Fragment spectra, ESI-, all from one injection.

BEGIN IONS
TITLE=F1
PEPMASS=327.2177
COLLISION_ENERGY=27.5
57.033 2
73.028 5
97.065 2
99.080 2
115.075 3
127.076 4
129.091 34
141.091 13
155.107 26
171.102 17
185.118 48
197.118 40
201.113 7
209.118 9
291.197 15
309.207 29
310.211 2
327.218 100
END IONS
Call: Neutral losses: H2O to 309.207, 2 H2O to 291.197.

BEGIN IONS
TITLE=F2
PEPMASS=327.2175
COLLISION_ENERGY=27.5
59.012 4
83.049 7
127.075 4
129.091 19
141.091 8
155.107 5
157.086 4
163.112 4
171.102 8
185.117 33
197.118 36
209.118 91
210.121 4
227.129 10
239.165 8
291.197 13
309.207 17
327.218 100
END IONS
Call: Neutral losses: H2O to 309.207, 2 H2O to 291.197.

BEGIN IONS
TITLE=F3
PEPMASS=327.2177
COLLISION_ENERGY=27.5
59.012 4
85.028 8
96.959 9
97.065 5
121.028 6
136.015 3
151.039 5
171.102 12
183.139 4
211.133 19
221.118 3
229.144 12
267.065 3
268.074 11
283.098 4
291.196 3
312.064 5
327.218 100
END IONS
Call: Ion formula C18H31O5-; adduct and structure open.

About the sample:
Species named by the depositors: Taraxacum mongolicum
Instrument: Q Exactive
Data set: Reference metabolome of Taraxacum mongolicum, several tissues, redundant spectra removed
